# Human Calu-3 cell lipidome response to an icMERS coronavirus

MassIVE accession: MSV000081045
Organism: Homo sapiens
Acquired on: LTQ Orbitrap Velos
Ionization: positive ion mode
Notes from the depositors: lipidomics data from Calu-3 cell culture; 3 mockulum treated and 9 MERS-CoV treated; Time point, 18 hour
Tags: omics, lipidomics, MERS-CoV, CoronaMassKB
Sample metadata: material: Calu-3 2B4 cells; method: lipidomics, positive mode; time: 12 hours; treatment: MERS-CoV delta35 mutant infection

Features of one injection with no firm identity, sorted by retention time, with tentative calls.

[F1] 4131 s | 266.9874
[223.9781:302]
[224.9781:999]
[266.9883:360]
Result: Reads as inorganic or metal-containing ion. (p = 0.80)

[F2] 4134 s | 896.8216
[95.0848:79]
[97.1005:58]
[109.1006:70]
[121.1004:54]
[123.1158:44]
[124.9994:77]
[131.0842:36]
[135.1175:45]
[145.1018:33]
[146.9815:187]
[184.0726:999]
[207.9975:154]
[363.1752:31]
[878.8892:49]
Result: By mass alone: 121.1004 C9H13+, 109.1006 C8H13+, 97.1005 C7H13+, 95.0848 C7H11+. No formula scored well. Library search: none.

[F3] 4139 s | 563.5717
[95.0850:198] = C7H11+
[97.1006:169] = C7H13+
[109.1007:168] = C8H13+
[111.1163:109] = C8H15+
[121.1008:50] = C9H13+
[123.1164:120] = C9H15+
[135.1165:65] = C10H15+
[137.1321:57] = C10H17+
[139.1115:65] = C9H15O+
[149.1321:62] = C11H17+
[153.1270:56] = C10H17O+
[163.1477:55] = C12H19+
[509.5270:472] = C34H69O2+
[563.5748:999] = C38H75O2+ (precursor)
Result: Ion formula probably C38H75O2+. This scan alone may not settle the call. (p = 0.74)

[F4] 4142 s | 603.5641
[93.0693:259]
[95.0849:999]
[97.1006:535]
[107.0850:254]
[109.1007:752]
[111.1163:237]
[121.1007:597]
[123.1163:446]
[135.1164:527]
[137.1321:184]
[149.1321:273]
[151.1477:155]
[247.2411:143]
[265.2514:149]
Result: By mass alone: 151.1477 C11H19+, 149.1321 C11H17+, 137.1321 C10H17+, 135.1164 C10H15+, 123.1163 C9H15+, 121.1007 C9H13+, 111.1163 C8H15+, 109.1007 C8H13+, 107.0850 C8H11+, 97.1006 C7H13+, 95.0849 C7H11+, 93.0693 C7H9+. Tentative formulas, best first: C35H75N2O5+ (score 0.23, explains 100%). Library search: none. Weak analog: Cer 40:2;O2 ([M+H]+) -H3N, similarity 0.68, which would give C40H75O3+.

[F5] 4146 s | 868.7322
[285.2421:97] = C17H33O3+
[521.5450:124]
[547.5663:149]
[549.5945:999] = C38H77O+
[569.5491:115] = C36H73O4+
[595.6550:109]
[597.5715:109]
[623.6058:128]
[625.6515:51]
[783.6851:58] = C51H91O5+
[809.7458:86]
[833.8074:41]
[851.1166:59]
[851.8271:563]
Result: Ion formula probably C55H98NO6+.

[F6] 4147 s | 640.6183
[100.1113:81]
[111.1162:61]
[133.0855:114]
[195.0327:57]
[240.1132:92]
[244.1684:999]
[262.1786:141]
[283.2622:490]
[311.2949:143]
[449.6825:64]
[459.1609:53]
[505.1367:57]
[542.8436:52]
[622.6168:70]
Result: Ion formula probably C40H82NO4+. This scan alone may not settle the call.

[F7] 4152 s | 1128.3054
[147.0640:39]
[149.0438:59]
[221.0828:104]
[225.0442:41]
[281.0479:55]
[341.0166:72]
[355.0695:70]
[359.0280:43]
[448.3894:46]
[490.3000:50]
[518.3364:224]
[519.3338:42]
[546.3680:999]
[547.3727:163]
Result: Reads as siloxane background ion. This scan alone may not settle the call. (p = 0.91)

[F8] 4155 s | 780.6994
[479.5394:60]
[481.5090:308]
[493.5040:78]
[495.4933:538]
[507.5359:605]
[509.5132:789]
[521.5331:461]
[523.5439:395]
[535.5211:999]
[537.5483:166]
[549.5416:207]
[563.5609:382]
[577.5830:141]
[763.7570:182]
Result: Ion formula probably C48H94NO6+. This scan alone may not settle the call.

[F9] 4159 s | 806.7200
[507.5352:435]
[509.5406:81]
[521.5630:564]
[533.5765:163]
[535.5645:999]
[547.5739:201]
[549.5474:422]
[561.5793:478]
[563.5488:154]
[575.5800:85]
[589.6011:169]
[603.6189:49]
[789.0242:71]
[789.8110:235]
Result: Ion formula probably C50H96NO6+. This scan alone may not settle the call.

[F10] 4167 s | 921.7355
[91.0536:151] = C7H7+
[93.0693:180] = C7H9+
[95.0849:331] = C7H11+
[109.1007:206] = C8H13+
[121.1007:302] = C9H13+
[131.0851:157] = C10H11+
[135.1164:240] = C10H15+
[149.1320:149] = C11H17+
[237.2204:158] = C16H29O+
[265.2518:146] = C18H33O+
[575.5015:622] = C37H67O4+
[576.5049:999]
[622.4886:274]
[650.5204:306]
Result: Ion formula probably C54H102N2O7P+. This ion alone may not settle the call. (p = 0.54)

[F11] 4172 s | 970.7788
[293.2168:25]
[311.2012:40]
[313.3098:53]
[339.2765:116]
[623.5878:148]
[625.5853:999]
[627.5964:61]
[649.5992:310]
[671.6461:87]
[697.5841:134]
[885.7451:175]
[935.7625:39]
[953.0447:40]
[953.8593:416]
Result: Ion formula probably C63H104NO6+.

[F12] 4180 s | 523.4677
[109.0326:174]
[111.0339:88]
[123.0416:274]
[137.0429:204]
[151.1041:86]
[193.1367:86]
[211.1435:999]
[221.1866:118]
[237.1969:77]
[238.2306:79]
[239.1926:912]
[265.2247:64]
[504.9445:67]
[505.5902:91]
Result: Composition C33H63O4+; not identified further. This scan alone may not settle the call.

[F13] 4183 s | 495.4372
[95.0850:999] = C7H11+
[97.1006:188] = C7H13+
[109.1007:659] = C8H13+
[111.1164:99] = C8H15+
[123.1164:299] = C9H15+
[137.1321:115] = C10H17+
[151.1481:37]
[183.1739:122] = C12H23O+
[211.2048:127] = C14H27O+
[239.2363:32]
[327.0772:147]
[383.1393:295]
[439.2020:271]
[495.4375:336] = C31H59O4+ (precursor)
Result: Ion formula probably C31H59O4+.

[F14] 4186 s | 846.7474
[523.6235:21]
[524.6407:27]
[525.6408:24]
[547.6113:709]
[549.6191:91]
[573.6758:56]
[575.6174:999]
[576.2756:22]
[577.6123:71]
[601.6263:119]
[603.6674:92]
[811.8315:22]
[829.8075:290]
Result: Composition C53H100NO6+; not identified further. This scan alone may not settle the call.

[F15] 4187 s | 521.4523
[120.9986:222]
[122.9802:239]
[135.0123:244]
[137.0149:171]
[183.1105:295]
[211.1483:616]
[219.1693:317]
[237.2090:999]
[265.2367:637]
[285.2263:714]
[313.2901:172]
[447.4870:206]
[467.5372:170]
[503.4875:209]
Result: Composition C33H61O4+; not identified further. This scan alone may not settle the call.

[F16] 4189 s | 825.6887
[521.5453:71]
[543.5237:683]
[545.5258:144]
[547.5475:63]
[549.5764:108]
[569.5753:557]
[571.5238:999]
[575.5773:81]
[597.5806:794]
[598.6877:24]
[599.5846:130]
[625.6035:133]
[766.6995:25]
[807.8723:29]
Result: Composition C51H94NaO6+; not identified further. This scan alone may not settle the call.

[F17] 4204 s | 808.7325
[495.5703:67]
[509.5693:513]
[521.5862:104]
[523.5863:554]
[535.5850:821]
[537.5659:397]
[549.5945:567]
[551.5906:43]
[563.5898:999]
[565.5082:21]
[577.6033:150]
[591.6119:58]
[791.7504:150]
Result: Ion formula probably C50H98NO6+. This scan alone may not settle the call.

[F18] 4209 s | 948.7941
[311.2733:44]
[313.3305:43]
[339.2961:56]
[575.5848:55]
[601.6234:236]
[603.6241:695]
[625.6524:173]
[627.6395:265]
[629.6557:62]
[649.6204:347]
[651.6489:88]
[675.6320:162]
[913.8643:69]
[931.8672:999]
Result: Ion formula probably C61H106NO6+.

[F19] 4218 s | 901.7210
[95.0849:17] = C7H11+
[109.1008:13] = C8H13+
[239.2362:15] = C16H31O+
[351.2281:71] = C22H32NaO2+
[551.5012:127]
[552.5024:14]
[573.4836:92]
[617.4526:21] = C39H62NaO4+
[623.5012:92]
[624.5029:12]
[645.4835:237] = C41H66NaO4+
[646.4861:32]
[673.5150:21] = C43H70NaO4+
[901.7213:999] = C57H98NaO6+ (precursor)
Result: Ion formula probably C57H98NaO6+.

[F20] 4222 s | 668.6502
[149.0203:75]
[173.1524:79] = C10H21O2+
[201.1839:110] = C12H25O2+
[227.2000:690] = C14H27O2+
[241.2159:195] = C15H29O2+
[255.2310:525] = C16H31O2+
[283.2612:329] = C18H35O2+
[311.2934:304] = C20H39O2+
[451.4480:440] = C30H59O2+
[465.4665:120] = C31H61O2+
[479.4814:559] = C32H63O2+
[552.8615:999]
[570.8677:112]
[650.6541:86]
Result: Ion formula probably C42H86NO4+. (p = 0.58)

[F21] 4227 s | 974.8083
[339.3380:48]
[625.6385:183]
[627.6841:251]
[629.6940:769] = C45H89+
[649.6621:78] = C47H85+
[651.7153:84]
[653.6559:553] = C46H85O+
[655.6752:55] = C46H87O+
[673.6422:100]
[675.6513:184]
[701.7753:95]
[939.8801:81]
[957.1119:51]
[957.9244:999]
Result: Ion formula probably C63H108NO6+. Likely class: Glycerolipids. (p = 0.78)

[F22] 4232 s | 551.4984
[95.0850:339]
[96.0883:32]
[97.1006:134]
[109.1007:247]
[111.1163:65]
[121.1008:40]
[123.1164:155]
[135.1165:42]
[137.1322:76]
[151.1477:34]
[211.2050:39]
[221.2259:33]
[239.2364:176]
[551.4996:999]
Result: Tentative formulas, best first: C35H67O4+ (score 0.69, explains 84%). Under C35H67O4+: main product ions: 239.2364 C16H31O+, 221.2259 C16H29+, 211.2050 C14H27O+, 151.1477 C11H19+, 137.1322 C10H17+, 135.1165 C10H15+, 123.1164 C9H15+, 121.1008 C9H13+, 111.1163 C8H15+, 109.1007 C8H13+, 97.1006 C7H13+, 95.0850 C7H11+. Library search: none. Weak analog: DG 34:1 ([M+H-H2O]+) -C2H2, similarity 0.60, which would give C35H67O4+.

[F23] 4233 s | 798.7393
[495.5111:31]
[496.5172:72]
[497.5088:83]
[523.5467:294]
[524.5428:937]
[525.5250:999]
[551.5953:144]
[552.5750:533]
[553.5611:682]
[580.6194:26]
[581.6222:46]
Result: Ion formula probably C49H98NO6+. The selected precursor is its M+2 isotope peak.

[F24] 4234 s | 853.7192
[549.5965:108] = C38H77O+
[551.5948:22]
[552.5992:32]
[553.5912:27]
[571.5752:999] = C38H76NaO+
[572.5667:24]
[575.6113:44] = C40H79O+
[577.6218:52]
[579.6433:23]
[580.6188:21]
[597.6020:464]
[599.5931:450] = C38H79O4+
[603.6305:40]
[625.6220:382] = C42H82NaO+
Result: Ion formula probably C53H98NaO6+.

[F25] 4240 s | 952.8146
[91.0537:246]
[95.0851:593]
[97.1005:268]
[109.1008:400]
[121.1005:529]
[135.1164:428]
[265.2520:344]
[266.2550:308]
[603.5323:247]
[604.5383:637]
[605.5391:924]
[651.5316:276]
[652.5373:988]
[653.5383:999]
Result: Ion formula probably C61H108NO6+. Likely class: Glycerolipids. The selected precursor is its M+2 isotope peak. (p = 0.86)

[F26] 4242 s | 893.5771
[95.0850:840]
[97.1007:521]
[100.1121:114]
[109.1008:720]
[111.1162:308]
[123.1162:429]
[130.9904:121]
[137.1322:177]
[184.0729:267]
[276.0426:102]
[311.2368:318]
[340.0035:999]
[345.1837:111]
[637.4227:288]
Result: By mass alone: 137.1322 C10H17+, 123.1162 C9H15+, 111.1162 C8H15+, 109.1008 C8H13+, 100.1121 C6H14N+, 97.1007 C7H13+, 95.0850 C7H11+. No formula scored well. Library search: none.

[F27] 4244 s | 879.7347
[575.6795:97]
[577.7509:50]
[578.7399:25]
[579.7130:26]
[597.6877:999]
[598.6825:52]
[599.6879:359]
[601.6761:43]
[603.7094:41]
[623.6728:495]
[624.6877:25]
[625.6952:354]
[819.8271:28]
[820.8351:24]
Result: Composition C55H100NaO6+; not identified further. This scan alone may not settle the call.

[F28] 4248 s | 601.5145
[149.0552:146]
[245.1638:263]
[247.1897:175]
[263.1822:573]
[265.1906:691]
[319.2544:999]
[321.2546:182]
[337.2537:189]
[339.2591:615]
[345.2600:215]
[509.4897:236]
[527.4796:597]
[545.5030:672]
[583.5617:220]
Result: Ion formula probably C39H69O4+. This scan alone may not settle the call. Much of the strong signal is not assigned to this ion.

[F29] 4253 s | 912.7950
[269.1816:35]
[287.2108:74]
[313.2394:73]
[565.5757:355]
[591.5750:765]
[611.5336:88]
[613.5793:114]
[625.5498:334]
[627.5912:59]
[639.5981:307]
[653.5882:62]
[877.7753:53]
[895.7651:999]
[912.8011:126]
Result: Ion formula probably C58H106NO6+.
